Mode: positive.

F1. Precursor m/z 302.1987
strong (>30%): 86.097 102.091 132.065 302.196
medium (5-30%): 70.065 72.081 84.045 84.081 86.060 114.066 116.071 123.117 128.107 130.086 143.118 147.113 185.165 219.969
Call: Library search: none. No formula scored well. By mass alone: 143.118 C7H15N2O+, 123.117 C9H15+, 86.097 C5H12N+, 86.060 C4H8NO+, 84.081 C5H10N+, 84.045 C4H6NO+, 72.081 C4H10N+, 70.065 C4H8N+. Possible markers: 86.097 (leucine or isoleucine immonium), 84.081 (lysine or pipecolate immonium), 70.065 (proline immonium). Retention time: 47 s.

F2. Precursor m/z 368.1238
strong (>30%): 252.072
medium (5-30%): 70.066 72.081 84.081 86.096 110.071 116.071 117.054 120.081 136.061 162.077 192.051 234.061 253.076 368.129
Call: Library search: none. No formula scored well. By mass alone: 120.081 C8H10N+, 117.054 C5H9O3+, 116.071 C5H10NO2+, 110.071 C5H8N3+, 86.096 C5H12N+, 84.081 C5H10N+, 72.081 C4H10N+, 70.066 C4H8N+. Possible markers: 84.081 (lysine or pipecolate immonium), 70.066 (proline immonium). Retention time: 48 s.

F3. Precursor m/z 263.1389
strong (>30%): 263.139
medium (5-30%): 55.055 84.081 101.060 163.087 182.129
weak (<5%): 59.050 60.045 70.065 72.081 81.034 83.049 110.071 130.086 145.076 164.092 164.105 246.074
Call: Tentative composition C14H19N2O3+. This ion alone may not settle the call. Retention time: 48 s.
Peaks: m/z 263.139 precursor; m/z 163.087 C9H11N2O+ (loss of C5H8O2); m/z 145.076 C9H9N2+ (loss of C5H10O3); m/z 130.086 C6H12NO2+ (loss of C8H7NO); m/z 101.060 C5H9O2+ (loss of C9H10N2O); m/z 84.081 C5H10N+ (loss of C9H9NO3); m/z 83.049 C5H7O+ (loss of C9H12N2O2); m/z 81.034 C5H5O+ (loss of C9H14N2O2); m/z 72.081 C4H10N+ (loss of C10H9NO3); m/z 70.065 C4H8N+ (loss of C10H11NO3); m/z 60.045 C2H6NO+; m/z 59.050 C3H7O+; m/z 55.055 C4H7+

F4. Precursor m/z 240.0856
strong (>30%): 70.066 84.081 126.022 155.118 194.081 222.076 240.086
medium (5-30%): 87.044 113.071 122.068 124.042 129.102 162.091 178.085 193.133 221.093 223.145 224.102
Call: Ion C11H14NO5+, likely [M+H]+ of C11H13NO5; structure open. A better scan would help confirm this. Retention time: 48 s.
Peaks: m/z 240.086 precursor; m/z 222.076 C11H12NO4+ (loss of H2O); m/z 194.081 C10H12NO3+ (loss of CH2O2); m/z 162.091 C10H12NO+ (loss of CH2O4); m/z 87.044 C4H7O2+ (loss of C7H7NO3); m/z 84.081 C5H10N+ (loss of C6H4O5); m/z 70.066 C4H8N+ (loss of C7H6O5)

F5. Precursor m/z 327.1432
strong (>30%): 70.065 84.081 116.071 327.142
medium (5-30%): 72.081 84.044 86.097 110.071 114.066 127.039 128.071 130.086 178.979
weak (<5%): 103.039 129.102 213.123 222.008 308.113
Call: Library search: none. No formula scored well. By mass alone: 116.071 C5H10NO2+, 114.066 C4H8N3O+, 110.071 C5H8N3+, 103.039 C4H7O3+, 86.097 C5H12N+, 84.081 C5H10N+, 84.044 C4H6NO+, 72.081 C4H10N+, 70.065 C4H8N+. Possible markers: 110.071 (histidine immonium), 86.097 (leucine or isoleucine immonium), 84.081 (lysine or pipecolate immonium). Retention time: 48 s.

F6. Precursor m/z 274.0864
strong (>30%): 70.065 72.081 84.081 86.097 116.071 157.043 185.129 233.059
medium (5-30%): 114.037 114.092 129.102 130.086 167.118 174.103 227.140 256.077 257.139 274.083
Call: Tentative composition C18H12NO2+. A better scan would help confirm this. Retention time: 49 s.

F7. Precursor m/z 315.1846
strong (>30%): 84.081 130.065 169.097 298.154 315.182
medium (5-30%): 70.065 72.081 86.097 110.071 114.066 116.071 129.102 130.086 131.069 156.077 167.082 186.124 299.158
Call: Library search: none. No formula scored well. By mass alone: 130.065 C9H8N+, 116.071 C5H10NO2+, 86.097 C5H12N+, 84.081 C5H10N+, 72.081 C4H10N+, 70.065 C4H8N+. Possible markers: 130.065 (indole methylene), 86.097 (leucine or isoleucine immonium), 84.081 (lysine or pipecolate immonium). Retention time: 49 s.

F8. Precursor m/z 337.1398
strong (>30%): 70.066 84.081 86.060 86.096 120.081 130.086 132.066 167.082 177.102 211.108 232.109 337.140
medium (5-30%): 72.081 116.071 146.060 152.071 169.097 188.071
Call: Tentative composition C16H21N2O6+. This ion alone may not settle the call. Retention time: 49 s.
Peaks: m/z 337.140 precursor; m/z 232.109 C14H16O3+•; m/z 211.108 C10H15N2O3+ (loss of C6H6O3); m/z 188.071 C11H10NO2+ (loss of C5H11NO4); m/z 177.102 C10H13N2O+ (loss of C6H8O5); m/z 169.097 C8H13N2O2+ (loss of C8H8O4); m/z 167.082 C8H11N2O2+ (loss of C8H10O4); m/z 152.071 C8H10NO2+ (loss of C8H11NO4); m/z 146.060 C9H8NO+ (loss of C7H13NO5); m/z 132.066 C5H10NO3+; m/z 130.086 C6H12NO2+; m/z 120.081 C8H10N+; m/z 116.071 C5H10NO2+; m/z 86.096 C5H12N+; m/z 86.060 C4H8NO+; m/z 84.081 C5H10N+; m/z 72.081 C4H10N+; m/z 70.066 C4H8N+

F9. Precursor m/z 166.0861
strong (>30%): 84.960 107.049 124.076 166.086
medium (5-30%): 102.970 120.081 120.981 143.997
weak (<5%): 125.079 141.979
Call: Composition C9H12NO2+; not identified further. Likely class: Benzene and substituted derivatives. Retention time: 50 s.
Peaks: m/z 166.086 precursor; m/z 124.076 C7H10NO+ (loss of C2H2O); m/z 120.081 C8H10N+ (loss of CH2O2); m/z 107.049 C7H7O+ (loss of C2H5NO)

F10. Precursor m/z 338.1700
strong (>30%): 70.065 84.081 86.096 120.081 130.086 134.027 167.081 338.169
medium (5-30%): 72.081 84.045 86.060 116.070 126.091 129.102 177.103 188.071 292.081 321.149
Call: Ion C16H24N3O5+, likely [M+H]+ of C16H23N3O5; structure open. A better scan would help confirm this. Retention time: 50 s.
Peaks: m/z 338.169 precursor; m/z 188.071 C11H10NO2+ (loss of C5H14N2O3); m/z 177.103 C10H13N2O+ (loss of C6H11NO4); m/z 167.081 C8H11N2O2+ (loss of C8H13NO3); m/z 130.086 C6H12NO2+; m/z 129.102 C6H13N2O+; m/z 126.091 C7H12NO+; m/z 120.081 C8H10N+; m/z 116.070 C5H10NO2+; m/z 86.096 C5H12N+; m/z 86.060 C4H8NO+; m/z 84.081 C5H10N+; m/z 84.045 C4H6NO+; m/z 72.081 C4H10N+; m/z 70.065 C4H8N+

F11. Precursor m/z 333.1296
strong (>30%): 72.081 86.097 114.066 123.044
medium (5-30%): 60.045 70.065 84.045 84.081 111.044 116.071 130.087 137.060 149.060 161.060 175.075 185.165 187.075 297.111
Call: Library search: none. No formula scored well. By mass alone: 130.087 C6H12NO2+, 116.071 C5H10NO2+, 86.097 C5H12N+, 84.081 C5H10N+, 84.045 C4H6NO+, 72.081 C4H10N+, 70.065 C4H8N+, 60.045 C2H6NO+. Possible markers: 86.097 (leucine or isoleucine immonium), 84.081 (lysine or pipecolate immonium), 70.065 (proline immonium). Retention time: 50 s.

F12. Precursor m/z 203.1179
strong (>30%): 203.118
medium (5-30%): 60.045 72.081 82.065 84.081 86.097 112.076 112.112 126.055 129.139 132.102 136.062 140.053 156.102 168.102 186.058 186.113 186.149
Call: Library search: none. No formula scored well. By mass alone: 129.139 C7H17N2+, 84.081 C5H10N+, 82.065 C5H8N+, 60.045 C2H6NO+. Possible markers: 84.081 (lysine or pipecolate immonium). Retention time: 51 s.

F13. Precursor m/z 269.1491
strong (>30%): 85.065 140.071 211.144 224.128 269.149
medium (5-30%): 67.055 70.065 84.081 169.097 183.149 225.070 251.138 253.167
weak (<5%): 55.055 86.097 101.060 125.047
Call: Tentative composition C13H21N2O4+. A better scan would help confirm this. Retention time: 52 s.
Peaks: m/z 269.149 precursor; m/z 251.138 C13H19N2O3+ (loss of H2O); m/z 224.128 C12H18NO3+ (loss of CH3NO); m/z 211.144 C11H19N2O2+ (loss of C2H2O2); m/z 183.149 C10H19N2O+ (loss of C3H2O3); m/z 169.097 C8H13N2O2+ (loss of C5H8O2); m/z 140.071 C7H10NO2+ (loss of C6H11NO2); m/z 101.060 C5H9O2+ (loss of C8H12N2O2); m/z 86.097 C5H12N+ (loss of C8H9NO4); m/z 85.065 C5H9O+ (loss of C8H12N2O3); m/z 84.081 C5H10N+ (loss of C8H11NO4); m/z 70.065 C4H8N+ (loss of C9H13NO4); m/z 67.055 C5H7+; m/z 55.055 C4H7+

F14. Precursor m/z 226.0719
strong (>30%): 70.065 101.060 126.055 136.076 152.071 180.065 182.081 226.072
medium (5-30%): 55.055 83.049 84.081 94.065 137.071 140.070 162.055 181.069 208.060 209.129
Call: Ion C10H12NO5+, likely [M+H]+ of C10H11NO5; structure open. Retention time: 52 s.
Peaks: m/z 226.072 precursor; m/z 208.060 C10H10NO4+ (loss of H2O); m/z 182.081 C9H12NO3+ (loss of CO2); m/z 180.065 C9H10NO3+ (loss of CH2O2); m/z 162.055 C9H8NO2+ (loss of CH2O2 + H2O); m/z 152.071 C8H10NO2+ (loss of C2H2O3); m/z 140.070 C7H10NO2+ (loss of C3H2O3); m/z 136.076 C8H10NO+ (loss of C2H2O4); m/z 126.055 C6H8NO2+ (loss of C4H4O3); m/z 101.060 C5H9O2+ (loss of C5H3NO3); m/z 94.065 C6H8N+ (loss of C4H4O5); m/z 83.049 C5H7O+ (loss of C5H5NO4); m/z 70.065 C4H8N+ (loss of C6H4O5); m/z 55.055 C4H7+ (loss of C6H5NO5)

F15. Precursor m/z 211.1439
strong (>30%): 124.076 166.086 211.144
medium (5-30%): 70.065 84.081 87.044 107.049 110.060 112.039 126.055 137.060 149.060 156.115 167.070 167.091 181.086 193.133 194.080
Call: Ion C11H19N2O2+, likely [M+NH4]+ of C11H15NO2; structure open. Retention time: 52 s.
Peaks: m/z 211.144 precursor; m/z 193.133 C11H17N2O+ (loss of H2O); m/z 166.086 C9H12NO2+ (loss of C2H7N); m/z 137.060 C8H9O2+ (loss of C3H10N2); m/z 126.055 C6H8NO2+ (loss of C5H11N); m/z 124.076 C7H10NO+ (loss of C4H9NO); m/z 112.039 C5H6NO2+ (loss of C6H13N); m/z 110.060 C6H8NO+ (loss of C5H11NO); m/z 107.049 C7H7O+ (loss of C4H12N2O); m/z 87.044 C4H7O2+ (loss of C7H12N2); m/z 84.081 C5H10N+ (loss of C6H9NO2); m/z 70.065 C4H8N+ (loss of C7H11NO2)

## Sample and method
Organism or sample type: Mus musculus
Acquired on: Q Exactive
Preparation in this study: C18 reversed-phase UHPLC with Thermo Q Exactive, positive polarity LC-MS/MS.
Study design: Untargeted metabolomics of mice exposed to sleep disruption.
Treatment: sleep disruption (group not specified)
Strain: C57BL/6N
Method: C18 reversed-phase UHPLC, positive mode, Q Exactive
Project: ONR MouseStudy
Tags: Sleep disruption
